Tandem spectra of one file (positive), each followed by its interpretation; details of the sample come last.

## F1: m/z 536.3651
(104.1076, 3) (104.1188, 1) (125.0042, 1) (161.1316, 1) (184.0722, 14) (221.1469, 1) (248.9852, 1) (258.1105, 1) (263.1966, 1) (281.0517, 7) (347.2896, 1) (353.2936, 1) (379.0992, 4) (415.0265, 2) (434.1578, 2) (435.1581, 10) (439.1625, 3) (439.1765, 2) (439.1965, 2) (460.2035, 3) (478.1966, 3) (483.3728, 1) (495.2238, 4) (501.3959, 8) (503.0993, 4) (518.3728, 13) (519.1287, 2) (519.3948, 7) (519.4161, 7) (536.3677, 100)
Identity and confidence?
Ion formula probably C27H55NO7P+. A better scan would help confirm this. tR 2.2 min.

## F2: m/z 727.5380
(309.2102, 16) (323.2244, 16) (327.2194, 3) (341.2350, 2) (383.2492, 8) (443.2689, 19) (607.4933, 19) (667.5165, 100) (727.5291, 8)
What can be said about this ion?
Candidate ion formulas, none certain: C40H76N2O7P+ 0.08. tR 3.3 min.

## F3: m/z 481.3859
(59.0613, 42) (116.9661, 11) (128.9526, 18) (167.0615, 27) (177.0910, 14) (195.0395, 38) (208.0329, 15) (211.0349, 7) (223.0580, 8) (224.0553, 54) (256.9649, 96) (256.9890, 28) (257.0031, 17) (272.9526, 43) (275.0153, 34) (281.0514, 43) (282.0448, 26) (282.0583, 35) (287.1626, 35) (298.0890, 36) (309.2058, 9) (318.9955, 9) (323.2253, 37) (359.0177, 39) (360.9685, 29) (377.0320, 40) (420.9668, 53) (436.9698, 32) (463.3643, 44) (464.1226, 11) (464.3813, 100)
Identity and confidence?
Ion formula probably C29H53O5+. Another ion of the same compound would help confirm this. Some main peaks are unassigned, so the spectrum may be mixed. tR 3.5 min.

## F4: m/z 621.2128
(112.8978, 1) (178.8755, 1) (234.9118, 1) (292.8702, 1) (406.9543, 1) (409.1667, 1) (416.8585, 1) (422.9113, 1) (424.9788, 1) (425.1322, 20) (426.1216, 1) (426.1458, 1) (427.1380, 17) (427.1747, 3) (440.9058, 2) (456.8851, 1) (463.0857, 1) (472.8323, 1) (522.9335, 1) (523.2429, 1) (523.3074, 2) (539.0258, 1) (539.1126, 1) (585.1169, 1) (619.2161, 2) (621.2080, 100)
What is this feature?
Candidate ion formulas, none certain: C30H37O14+ 0.31; C23H42O17P+ 0.12. tR 0.5 min.

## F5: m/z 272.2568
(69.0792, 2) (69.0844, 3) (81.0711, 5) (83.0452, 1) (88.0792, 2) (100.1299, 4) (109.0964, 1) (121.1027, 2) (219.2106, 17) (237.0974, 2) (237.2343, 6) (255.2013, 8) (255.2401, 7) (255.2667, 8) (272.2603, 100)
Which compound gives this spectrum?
Ion formula probably C16H34NO2+. tR 1.7 min.

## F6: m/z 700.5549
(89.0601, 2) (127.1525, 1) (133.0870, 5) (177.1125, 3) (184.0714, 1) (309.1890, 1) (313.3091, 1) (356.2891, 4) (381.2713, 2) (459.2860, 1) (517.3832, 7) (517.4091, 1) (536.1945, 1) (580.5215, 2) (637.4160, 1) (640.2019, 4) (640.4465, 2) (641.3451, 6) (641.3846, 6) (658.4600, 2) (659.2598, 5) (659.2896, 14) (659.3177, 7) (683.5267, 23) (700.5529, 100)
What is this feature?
By mass alone: 133.0870 C6H13O3+, 89.0601 C4H9O2+. Possible markers: 133.0870 (polyethylene glycol unit). tR 3.3 min.

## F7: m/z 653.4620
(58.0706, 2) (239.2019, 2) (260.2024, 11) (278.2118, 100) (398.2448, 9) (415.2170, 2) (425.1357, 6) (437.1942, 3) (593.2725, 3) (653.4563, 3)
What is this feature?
Candidate ion formulas, none certain: C36H66N2O6P+ 0.08. tR 0.6 min.

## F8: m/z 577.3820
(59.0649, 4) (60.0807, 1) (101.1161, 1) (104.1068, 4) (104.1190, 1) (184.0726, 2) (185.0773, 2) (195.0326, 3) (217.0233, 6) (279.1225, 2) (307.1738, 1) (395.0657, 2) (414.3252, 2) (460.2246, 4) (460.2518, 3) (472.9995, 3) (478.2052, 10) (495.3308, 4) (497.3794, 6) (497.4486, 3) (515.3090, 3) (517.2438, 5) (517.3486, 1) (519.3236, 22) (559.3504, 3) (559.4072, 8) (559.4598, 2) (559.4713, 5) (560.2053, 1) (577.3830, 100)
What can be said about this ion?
By mass alone: 104.1190 C4H14N3+, 104.1068 C5H14NO+, 60.0807 C3H10N+. Possible markers: 104.1068 (choline). tR 1.6 min.

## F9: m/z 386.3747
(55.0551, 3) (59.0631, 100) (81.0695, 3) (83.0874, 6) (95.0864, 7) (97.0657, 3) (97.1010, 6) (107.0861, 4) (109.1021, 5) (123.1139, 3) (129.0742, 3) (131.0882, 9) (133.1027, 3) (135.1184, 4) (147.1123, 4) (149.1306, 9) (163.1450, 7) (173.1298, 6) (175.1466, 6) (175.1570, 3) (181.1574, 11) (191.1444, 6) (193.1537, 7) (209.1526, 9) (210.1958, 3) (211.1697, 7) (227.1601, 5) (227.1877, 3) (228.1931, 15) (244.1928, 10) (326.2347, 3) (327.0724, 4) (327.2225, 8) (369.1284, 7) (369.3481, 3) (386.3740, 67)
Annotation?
By mass alone: 97.1010 C7H13+, 95.0864 C7H11+. tR 3.3 min.

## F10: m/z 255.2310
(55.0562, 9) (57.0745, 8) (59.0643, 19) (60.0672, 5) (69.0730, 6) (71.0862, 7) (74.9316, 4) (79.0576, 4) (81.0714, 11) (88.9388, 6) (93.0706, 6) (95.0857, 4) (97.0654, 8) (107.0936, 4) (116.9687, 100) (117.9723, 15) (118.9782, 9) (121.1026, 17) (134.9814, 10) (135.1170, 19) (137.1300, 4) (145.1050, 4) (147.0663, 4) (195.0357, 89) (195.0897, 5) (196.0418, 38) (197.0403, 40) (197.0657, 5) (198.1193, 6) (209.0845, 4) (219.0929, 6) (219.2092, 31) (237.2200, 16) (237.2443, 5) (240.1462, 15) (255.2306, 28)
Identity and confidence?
Ion formula probably C16H31O2+. The call may need more than this one scan. Some main peaks are unassigned, so the spectrum may be mixed. tR 2.3 min.

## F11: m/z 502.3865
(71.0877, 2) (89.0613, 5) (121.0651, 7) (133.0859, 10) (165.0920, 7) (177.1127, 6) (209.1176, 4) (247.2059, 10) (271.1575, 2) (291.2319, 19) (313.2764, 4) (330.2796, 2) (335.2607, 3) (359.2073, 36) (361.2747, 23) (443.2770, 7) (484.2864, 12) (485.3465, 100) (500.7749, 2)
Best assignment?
Ion formula probably C31H52NO4+. tR 1.5 min.

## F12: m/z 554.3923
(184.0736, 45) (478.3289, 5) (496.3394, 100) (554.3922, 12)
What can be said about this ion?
Candidate ion formulas, none certain: C33H52N3O4+ 0.14. tR 1.6 min.

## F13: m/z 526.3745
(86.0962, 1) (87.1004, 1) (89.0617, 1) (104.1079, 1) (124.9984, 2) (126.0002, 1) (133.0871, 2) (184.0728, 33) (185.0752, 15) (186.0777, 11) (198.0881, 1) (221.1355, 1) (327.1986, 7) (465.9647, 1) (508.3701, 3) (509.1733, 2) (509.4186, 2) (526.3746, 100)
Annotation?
Ion formula probably C26H55NO7P+. What was isolated is the M+2 isotope of that ion. Estimated probability 0.82. tR 2.3 min.

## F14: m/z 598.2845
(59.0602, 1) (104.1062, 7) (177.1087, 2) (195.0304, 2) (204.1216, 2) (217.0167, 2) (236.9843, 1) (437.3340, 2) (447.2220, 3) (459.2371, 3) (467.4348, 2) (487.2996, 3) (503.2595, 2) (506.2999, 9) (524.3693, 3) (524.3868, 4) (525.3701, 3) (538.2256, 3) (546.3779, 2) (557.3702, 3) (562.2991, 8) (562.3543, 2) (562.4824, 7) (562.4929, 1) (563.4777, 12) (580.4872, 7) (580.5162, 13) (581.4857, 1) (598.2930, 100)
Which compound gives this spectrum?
By mass alone: 104.1062 C5H14NO+, 59.0602 C2H7N2+. Possible markers: 104.1062 (choline). tR 2.4 min.

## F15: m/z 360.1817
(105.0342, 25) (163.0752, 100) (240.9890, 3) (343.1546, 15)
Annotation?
Tentatively Di(propylene glycol) dibenzoate, CC(COCC(C)OC(=O)c1ccccc1)OC(=O)c1ccccc1 or a related isomer (C20H22O5, [M+NH4]+). Estimated probability 0.58. tR 1.1 min.
Chance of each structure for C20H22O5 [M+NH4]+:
- Di(propylene glycol) dibenzoate, CC(COCC(C)OC(=O)c1ccccc1)OC(=O)c1ccccc1 0.40
- 3-(3-benzoyloxypropoxy)propyl benzoate, O=C(OCCCOCCCOC(=O)c1ccccc1)c1ccccc1 0.08
- 2-(2-benzoyloxypropoxy)propyl benzoate, CC(COC(=O)c1ccccc1)OCC(C)OC(=O)c1ccccc1 0.04
- 2-(1-benzoyloxypropan-2-yloxy)propyl benzoate, CC(COC(=O)c1ccccc1)OC(C)COC(=O)c1ccccc1 0.03
- not listed 0.45
Peaks:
- 343.1546 = C20H23O5+
- 163.0752 = C10H11O2+
- 105.0342 = C7H5O+

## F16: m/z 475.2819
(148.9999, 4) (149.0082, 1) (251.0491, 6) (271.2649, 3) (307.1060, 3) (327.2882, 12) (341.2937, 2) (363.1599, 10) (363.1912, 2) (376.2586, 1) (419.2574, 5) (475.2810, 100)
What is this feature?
Candidate ion formulas, none certain: C24H44O7P+ 0.24. tR 3.3 min.

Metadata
Organism or sample type: Homo sapiens
Clinical group: treatment-resistant depression
Method: QTOF positive mode
Treatment: electroconvulsive therapy
Material: blood plasma
Time: baseline before first ECT
Title: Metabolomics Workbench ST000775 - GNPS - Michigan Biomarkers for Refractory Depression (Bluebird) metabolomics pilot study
